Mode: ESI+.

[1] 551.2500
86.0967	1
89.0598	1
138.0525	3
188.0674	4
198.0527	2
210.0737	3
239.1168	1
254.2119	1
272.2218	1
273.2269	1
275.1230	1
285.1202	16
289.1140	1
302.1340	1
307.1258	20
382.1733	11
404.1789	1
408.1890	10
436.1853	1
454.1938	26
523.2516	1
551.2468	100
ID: Likely formula C27H36N4O7 ([M+Na]+, ion C27H36N4NaO7+). This scan alone may not settle the call. It comes off at 214 s.
Peaks:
551.2468 C27H36N4NaO7+ precursor
454.1938 C22H29N3NaO6+ loss of C5H7NO
408.1890 C21H27N3NaO4+
382.1733 C19H25N3NaO4+
210.0737 C8H13NNaO4+
198.0527 C10H9NNaO2+
138.0525 C5H9NNaO2+

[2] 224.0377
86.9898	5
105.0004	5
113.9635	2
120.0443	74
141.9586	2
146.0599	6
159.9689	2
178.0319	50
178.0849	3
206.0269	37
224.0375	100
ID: [M+H]+ of C10H9NO3S; probably Dihydroaeruginoic acid, O=C(O)C1CSC(c2ccccc2O)=N1 or a near isomer. Likely class: Carboxylic acids and derivatives. It comes off at 224 s.
Chance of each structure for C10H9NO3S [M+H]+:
Dihydroaeruginoic acid, O=C(O)C1CSC(c2ccccc2O)=N1 (0.23)
something else (0.77)
Peaks:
224.0375 C10H10NO3S+ precursor
206.0269 C10H8NO2S+ loss of H2O
178.0319 C9H8NOS+ loss of CH2O2
146.0599 C9H8NO+ loss of CH2O2S
120.0443 C7H6NO+
105.0004 C3H5O2S+
86.9898 C3H3OS+

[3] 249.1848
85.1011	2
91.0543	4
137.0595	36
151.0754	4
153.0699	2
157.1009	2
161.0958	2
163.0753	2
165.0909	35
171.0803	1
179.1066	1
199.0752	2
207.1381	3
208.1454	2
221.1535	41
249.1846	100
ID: Likely formula C16H24O2 ([M+H]+, ion C16H25O2+). It comes off at 240 s.
Chance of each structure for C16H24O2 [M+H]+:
2-hexyl-6-methoxy-4-prop-2-enylphenol, C=CCc1cc(CCCCCC)c(O)c(OC)c1 (0.23)
3-hexyl-2-methoxy-4-prop-2-enylphenol, C=CCc1ccc(O)c(OC)c1CCCCCC (0.04)
something else (0.73)
Peaks:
249.1846 C16H25O2+ precursor
221.1535 C14H21O2+ loss of C2H4
207.1381 C13H19O2+ loss of C3H6
165.0909 C10H13O2+ loss of C6H12
163.0753 C10H11O2+ loss of C6H14
161.0958 C11H13O+ loss of C5H12O
151.0754 C9H11O2+ loss of C7H14
137.0595 C8H9O2+
91.0543 C7H7+
85.1011 C6H13+

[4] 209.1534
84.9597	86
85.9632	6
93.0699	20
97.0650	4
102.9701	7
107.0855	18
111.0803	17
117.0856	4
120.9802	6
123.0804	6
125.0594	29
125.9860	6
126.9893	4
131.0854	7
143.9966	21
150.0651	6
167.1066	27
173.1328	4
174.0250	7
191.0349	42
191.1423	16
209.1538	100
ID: Likely formula C13H20O2 ([M+H]+, ion C13H21O2+). It comes off at 240 s.

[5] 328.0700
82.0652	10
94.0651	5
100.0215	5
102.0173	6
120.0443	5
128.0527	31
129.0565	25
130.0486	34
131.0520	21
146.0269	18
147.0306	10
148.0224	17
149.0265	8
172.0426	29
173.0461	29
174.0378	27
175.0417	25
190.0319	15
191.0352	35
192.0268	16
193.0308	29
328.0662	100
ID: Fragments with one fitting formula: 94.0651 C6H8N+, 82.0652 C5H8N+. No formula scored well. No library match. It comes off at 243 s.

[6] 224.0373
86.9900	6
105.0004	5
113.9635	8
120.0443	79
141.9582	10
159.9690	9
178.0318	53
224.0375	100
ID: [M+H]+ of C10H9NO3S; probably Dihydroaeruginoic acid, O=C(O)C1CSC(c2ccccc2O)=N1 or a near isomer. Likely class: Carboxylic acids and derivatives. It comes off at 248 s.
Chance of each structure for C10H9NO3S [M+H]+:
Dihydroaeruginoic acid, O=C(O)C1CSC(c2ccccc2O)=N1 (0.47)
something else (0.53)
Peaks:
224.0375 C10H10NO3S+ precursor
178.0318 C9H8NOS+ loss of CH2O2
120.0443 C7H6NO+
113.9635 C3NO2S+
105.0004 C3H5O2S+
86.9900 C3H3OS+

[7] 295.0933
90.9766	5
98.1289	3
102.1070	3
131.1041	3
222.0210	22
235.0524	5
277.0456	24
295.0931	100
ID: The ion is C16H16NaO4+. This ion alone may not settle the call. It comes off at 250 s.

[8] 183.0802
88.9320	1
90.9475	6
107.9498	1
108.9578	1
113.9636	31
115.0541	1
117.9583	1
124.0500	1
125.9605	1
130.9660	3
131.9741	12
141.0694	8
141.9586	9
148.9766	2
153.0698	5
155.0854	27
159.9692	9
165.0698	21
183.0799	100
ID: The ion is C13H11O+. It comes off at 251 s.

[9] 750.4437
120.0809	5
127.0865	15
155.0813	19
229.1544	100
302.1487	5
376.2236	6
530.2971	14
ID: Fragments with one fitting formula: 127.0865 C6H11N2O+, 120.0809 C8H10N+. No formula scored well. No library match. It comes off at 254 s.

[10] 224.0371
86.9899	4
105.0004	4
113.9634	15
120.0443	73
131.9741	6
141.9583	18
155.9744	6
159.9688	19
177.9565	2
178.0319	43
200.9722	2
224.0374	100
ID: [M+H]+ of C10H9NO3S; probably Dihydroaeruginoic acid, O=C(O)C1CSC(c2ccccc2O)=N1 or a near isomer. It comes off at 265 s.
Chance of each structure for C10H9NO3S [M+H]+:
Dihydroaeruginoic acid, O=C(O)C1CSC(c2ccccc2O)=N1 (0.47)
something else (0.53)
Peaks:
224.0374 C10H10NO3S+ precursor
178.0319 C9H8NOS+ loss of CH2O2
141.9583 C4NO3S+ loss of C6H10
131.9741 C3H2NO3S+ loss of C7H8
120.0443 C7H6NO+
113.9634 C3NO2S+
105.0004 C3H5O2S+
86.9899 C3H3OS+

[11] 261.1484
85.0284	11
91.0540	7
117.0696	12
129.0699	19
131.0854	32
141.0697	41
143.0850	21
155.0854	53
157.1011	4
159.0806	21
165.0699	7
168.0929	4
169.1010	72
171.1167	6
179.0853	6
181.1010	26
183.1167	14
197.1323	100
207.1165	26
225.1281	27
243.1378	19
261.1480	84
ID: Likely formula C16H20O3 ([M+H]+, ion C16H21O3+). It comes off at 273 s.
Chance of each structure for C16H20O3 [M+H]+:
5-(2-methyl-1-oxo-3,4-dihydronaphthalen-2-yl)pentanoic acid, CC1(CCCCC(=O)O)CCc2ccccc2C1=O (0.06)
Lahorenoic acid A, CC(=O)C=Cc1ccccc1CCCCCC(=O)O (0.05)
something else (0.89)
Peaks:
261.1480 C16H21O3+ precursor
243.1378 C16H19O2+ loss of H2O
225.1281 C16H17O+ loss of 2 H2O
207.1165 C16H15+ loss of 3 H2O
197.1323 C15H17+ loss of CH2O2 + H2O
183.1167 C14H15+ loss of C2H6O3
181.1010 C14H13+ loss of C2H8O3
179.0853 C14H11+ loss of C2H10O3
171.1167 C13H15+ loss of C3H6O3
169.1010 C13H13+ loss of C3H8O3
165.0699 C13H9+ loss of C3H12O3
159.0806 C11H11O+
155.0854 C12H11+
143.0850 C11H11+
141.0697 C11H9+
131.0854 C10H11+
129.0699 C10H9+
117.0696 C9H9+
91.0540 C7H7+
85.0284 C4H5O2+

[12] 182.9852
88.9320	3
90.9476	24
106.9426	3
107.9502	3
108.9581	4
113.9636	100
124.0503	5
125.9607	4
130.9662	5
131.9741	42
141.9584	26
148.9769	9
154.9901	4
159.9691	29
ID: Reads as inorganic or metal-containing ion. It comes off at 275 s.

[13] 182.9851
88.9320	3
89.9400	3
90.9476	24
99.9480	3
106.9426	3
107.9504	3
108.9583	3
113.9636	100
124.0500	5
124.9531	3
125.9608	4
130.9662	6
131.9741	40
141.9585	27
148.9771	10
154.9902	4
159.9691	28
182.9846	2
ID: Reads as inorganic or metal-containing ion. It comes off at 280 s.

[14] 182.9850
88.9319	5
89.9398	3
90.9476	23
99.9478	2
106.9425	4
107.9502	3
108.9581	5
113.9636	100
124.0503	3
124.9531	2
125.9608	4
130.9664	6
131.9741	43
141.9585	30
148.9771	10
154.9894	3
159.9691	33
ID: Reads as inorganic or metal-containing ion. It comes off at 287 s.

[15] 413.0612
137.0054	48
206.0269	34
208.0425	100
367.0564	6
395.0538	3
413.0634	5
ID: Likely iron adduct ion: FeC12H23NO11+. It comes off at 290 s.

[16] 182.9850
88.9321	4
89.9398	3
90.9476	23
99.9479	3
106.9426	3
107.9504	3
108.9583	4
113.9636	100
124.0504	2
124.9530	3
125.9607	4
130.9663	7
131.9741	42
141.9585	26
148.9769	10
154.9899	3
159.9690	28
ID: Likely iron adduct ion: FeC5H7N2O2+. It comes off at 292 s.

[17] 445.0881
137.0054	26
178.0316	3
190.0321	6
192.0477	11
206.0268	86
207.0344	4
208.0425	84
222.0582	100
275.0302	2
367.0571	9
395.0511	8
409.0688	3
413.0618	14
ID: Ion formula probably C21H21N2O5S2+. It comes off at 294 s.
Peaks:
413.0618 C20H17N2O4S2+ loss of CH4O
395.0511 C20H15N2O3S2+ loss of CH6O2
367.0571 C19H15N2O2S2+ loss of C2H6O3
222.0582 C11H12NO2S+
208.0425 C10H10NO2S+
206.0268 C10H8NO2S+
192.0477 C10H10NOS+
190.0321 C10H8NOS+
137.0054 C7H5OS+

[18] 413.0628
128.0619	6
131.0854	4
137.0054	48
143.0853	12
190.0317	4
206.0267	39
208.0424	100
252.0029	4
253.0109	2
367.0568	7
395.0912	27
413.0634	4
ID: Likely iron adduct ion: FeC12H23NO11+. It comes off at 296 s.

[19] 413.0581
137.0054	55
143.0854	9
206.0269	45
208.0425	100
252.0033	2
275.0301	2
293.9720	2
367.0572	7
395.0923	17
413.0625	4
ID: Fragments with one fitting formula: 143.0854 C11H11+. Formula candidates: C15H17N4O6S2+ (82% of fragment height). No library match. It comes off at 296 s.

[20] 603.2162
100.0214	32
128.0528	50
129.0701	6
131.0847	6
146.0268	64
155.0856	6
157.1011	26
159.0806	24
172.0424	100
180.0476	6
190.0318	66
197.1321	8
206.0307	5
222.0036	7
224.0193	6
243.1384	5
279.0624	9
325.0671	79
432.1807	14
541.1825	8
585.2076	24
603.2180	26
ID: Precursor loses H2O to 585.2076. Fragments with one fitting formula: 157.1011 C12H13+, 155.0856 C12H11+, 131.0847 C10H11+, 129.0701 C10H9+. Formula candidates: C33H35N2O7S+ (97% of fragment height). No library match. It comes off at 297 s.

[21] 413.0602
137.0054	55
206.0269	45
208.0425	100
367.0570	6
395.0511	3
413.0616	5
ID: Likely iron adduct ion: FeC12H23NO11+. It comes off at 298 s.

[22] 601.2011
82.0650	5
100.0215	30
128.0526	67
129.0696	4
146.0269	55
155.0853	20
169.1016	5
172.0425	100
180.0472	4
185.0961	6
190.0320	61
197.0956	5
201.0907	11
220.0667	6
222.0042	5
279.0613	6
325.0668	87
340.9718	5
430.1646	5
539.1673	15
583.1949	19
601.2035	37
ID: Ion formula probably C30H37N2O7S2+. It comes off at 298 s.
Peaks:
601.2035 C30H37N2O7S2+ precursor
583.1949 C30H35N2O6S2+ loss of H2O
539.1673 C28H31N2O5S2+ loss of C2H6O2
201.0907 C13H13O2+
190.0320 C10H8NOS+
185.0961 C13H13O+
180.0472 C9H10NOS+
172.0425 C7H10NO2S+
169.1016 C13H13+
155.0853 C12H11+
146.0269 C5H8NO2S+
129.0696 C10H9+
128.0526 C6H10NS+
100.0215 C4H6NS+
82.0650 C5H8N+

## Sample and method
Sample origin: Pseudomonas
Instrument: Q Exactive
Preparation in this study: Crude Pseudomonas extract fractionated by SPE (20-100%) and numbered chromatographic fractions; LC-MS/MS on a Q Exactive.
Dataset: Fractions Pseudomonas
